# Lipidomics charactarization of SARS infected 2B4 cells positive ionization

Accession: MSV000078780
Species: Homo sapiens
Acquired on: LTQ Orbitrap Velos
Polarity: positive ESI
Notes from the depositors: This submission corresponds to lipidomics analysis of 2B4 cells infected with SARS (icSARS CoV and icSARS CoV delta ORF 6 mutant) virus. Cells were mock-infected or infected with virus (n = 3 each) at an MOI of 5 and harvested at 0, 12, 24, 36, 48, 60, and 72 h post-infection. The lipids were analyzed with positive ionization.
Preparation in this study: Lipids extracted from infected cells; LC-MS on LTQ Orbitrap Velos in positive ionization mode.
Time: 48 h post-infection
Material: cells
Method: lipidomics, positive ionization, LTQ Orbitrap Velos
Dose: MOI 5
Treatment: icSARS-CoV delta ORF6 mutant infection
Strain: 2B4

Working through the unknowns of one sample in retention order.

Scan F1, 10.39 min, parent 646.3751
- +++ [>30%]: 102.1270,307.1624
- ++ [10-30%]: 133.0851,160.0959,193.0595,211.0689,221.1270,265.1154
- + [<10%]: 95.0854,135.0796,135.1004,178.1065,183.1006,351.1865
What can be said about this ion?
Fragments with one fitting formula: 160.0959 C7H14NO3+, 135.1004 C6H15O3+, 135.0796 C9H11O+, 133.0851 C6H13O3+, 102.1270 C6H16N+.

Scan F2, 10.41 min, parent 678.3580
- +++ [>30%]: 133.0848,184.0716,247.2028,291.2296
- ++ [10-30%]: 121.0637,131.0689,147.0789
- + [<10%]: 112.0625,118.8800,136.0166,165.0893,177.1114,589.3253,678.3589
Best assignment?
Fragments with one fitting formula: 133.0848 C6H13O3+, 131.0689 C6H11O3+, 121.0637 C8H9O+. Commonly read as 133.0848 (polyethylene glycol unit), though other structures fit.

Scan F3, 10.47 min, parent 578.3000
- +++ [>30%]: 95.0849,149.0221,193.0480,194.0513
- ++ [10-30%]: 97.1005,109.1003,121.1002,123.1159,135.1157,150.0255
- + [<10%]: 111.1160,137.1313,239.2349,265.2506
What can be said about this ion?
Fragments with one fitting formula: 137.1313 C10H17+, 135.1157 C10H15+, 123.1159 C9H15+, 121.1002 C9H13+, 111.1160 C8H15+, 109.1003 C8H13+, 97.1005 C7H13+, 95.0849 C7H11+.

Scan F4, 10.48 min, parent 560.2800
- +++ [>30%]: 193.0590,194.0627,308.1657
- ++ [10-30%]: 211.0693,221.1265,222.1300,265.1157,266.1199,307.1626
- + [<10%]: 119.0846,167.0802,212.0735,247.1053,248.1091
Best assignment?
Fragments with one fitting formula: 167.0802 C8H11N2O2+, 119.0846 C9H11+.

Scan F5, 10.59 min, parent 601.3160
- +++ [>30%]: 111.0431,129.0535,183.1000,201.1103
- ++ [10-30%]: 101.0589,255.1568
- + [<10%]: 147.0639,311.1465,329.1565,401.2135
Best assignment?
[M+H]+ of C30H48O12; probably (AA-BD)3 cyclic, O=C1CCCCC(=O)OCCCCOC(=O)CCCCC(=O)OCCCCOC(=O)CCCCC(=O)OCCCCO1 or a near isomer. Class: Carboxylic acids and derivatives.
Assigned peaks: 101.0589: C5H9O2+ | 111.0431: C6H7O2+ | 129.0535: C6H9O3+ | 147.0639: C6H11O4+ | 183.1000: C10H15O3+ | 201.1103: C10H17O4+ | 255.1568: C14H23O4+ | 401.2135: C20H33O8+
Chance of each structure for C30H48O12 [M+H]+: (AA-BD)3 cyclic, O=C1CCCCC(=O)OCCCCOC(=O)CCCCC(=O)OCCCCOC(=O)CCCCC(=O)OCCCCO1, p=40% | other, p=60%

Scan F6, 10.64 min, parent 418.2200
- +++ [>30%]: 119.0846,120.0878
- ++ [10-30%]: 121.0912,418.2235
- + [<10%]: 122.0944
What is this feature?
Fragments with one fitting formula: 119.0846 C9H11+.

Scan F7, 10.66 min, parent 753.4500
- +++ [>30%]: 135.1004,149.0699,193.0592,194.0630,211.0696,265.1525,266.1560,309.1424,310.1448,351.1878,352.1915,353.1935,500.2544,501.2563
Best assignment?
Fragments with one fitting formula: 135.1004 C6H15O3+.

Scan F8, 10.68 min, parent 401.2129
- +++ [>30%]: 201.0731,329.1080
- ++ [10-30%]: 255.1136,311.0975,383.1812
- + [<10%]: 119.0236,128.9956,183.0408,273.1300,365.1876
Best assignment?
Composition C20H33O8+; not identified further. This scan alone may not settle the call. Some main peaks are unassigned, so the spectrum may be mixed.

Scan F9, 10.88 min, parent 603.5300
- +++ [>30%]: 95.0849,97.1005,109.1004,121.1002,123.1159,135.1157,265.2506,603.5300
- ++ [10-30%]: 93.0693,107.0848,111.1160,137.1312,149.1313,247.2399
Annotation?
Likely formula C39H72O5 ([M+H-H2O]+, ion C39H71O4+). Class: Glycerolipids.
Assigned peaks: 93.0693: C7H9+ | 95.0849: C7H11+ | 97.1005: C7H13+ | 107.0848: C8H11+ | 109.1004: C8H13+ | 111.1160: C8H15+ | 121.1002: C9H13+ | 123.1159: C9H15+ | 135.1157: C10H15+ | 137.1312: C10H17+ | 149.1313: C11H17+ | 247.2399: C18H31+ | 265.2506: C18H33O+ | 603.5300: C39H71O4+ (precursor)

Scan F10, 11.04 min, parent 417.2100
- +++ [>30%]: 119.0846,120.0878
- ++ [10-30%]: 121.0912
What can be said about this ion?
Fragments with one fitting formula: 119.0846 C9H11+. Candidate ion formulas, none certain: C21H29N4O5+ (79% of fragment height).

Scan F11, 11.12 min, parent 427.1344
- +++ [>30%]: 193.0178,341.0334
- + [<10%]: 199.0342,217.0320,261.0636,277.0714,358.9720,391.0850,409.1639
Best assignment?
Ion formula probably C23H23O8+. This scan alone may not settle the call. Some main peaks are unassigned, so the spectrum may be mixed.

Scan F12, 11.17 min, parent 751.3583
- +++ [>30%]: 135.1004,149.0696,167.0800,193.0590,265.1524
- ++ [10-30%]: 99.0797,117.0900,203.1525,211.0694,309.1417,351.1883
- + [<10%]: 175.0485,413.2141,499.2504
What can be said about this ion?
Fragments with one fitting formula: 167.0800 C8H11N2O2+, 135.1004 C6H15O3+, 117.0900 C6H13O2+, 99.0797 C6H11O+. Candidate ion formulas, none certain: C37H55N2O14+ (100% of fragment height).

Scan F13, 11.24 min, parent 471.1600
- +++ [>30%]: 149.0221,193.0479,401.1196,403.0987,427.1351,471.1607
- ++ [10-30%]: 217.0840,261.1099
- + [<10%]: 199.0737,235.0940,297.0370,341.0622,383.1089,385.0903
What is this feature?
Ion formula probably C25H27O9+.
Assigned peaks: 149.0221: C8H5O3+ | 193.0479: C10H9O4+ | 199.0737: C13H11O2+ | 217.0840: C13H13O3+ | 235.0940: C13H15O4+ | 261.1099: C15H17O4+ | 297.0370: C16H9O6+ | 341.0622: C18H13O7+ | 383.1089: C21H19O7+ loss of C4H8O2 | 401.1196: C21H21O8+ loss of C4H6O | 403.0987: C20H19O9+ loss of C5H8 | 427.1351: C23H23O8+ loss of C2H4O | 471.1607: C25H27O9+ (precursor)
Chance of each structure for C25H26O9 [M+H]+: O=C1OCCCCCOC(=O)c2ccc(cc2)C(=O)OCCOCCOC(=O)c2ccc1cc2 (in silico), p=9% | CC1(C)COC(=O)c2ccc(cc2)C(=O)OCCOCCOC(=O)c2ccc(cc2)C(=O)OC1 (in silico), p=3% | other, p=88%

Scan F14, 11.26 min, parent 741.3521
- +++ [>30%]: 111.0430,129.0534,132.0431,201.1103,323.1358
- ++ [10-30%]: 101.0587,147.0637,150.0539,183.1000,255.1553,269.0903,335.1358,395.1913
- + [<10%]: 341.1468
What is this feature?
Fragments with one fitting formula: 129.0534 C6H9O3+, 111.0430 C6H7O2+, 101.0587 C5H9O2+.

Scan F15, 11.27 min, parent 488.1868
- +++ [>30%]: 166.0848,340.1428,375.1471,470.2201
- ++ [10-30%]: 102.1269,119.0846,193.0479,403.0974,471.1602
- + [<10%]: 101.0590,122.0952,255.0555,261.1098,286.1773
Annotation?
Neutral losses: NH3 to 471.1602. Fragments with one fitting formula: 122.0952 C8H12N+, 119.0846 C9H11+, 102.1269 C6H16N+, 101.0590 C5H9O2+.
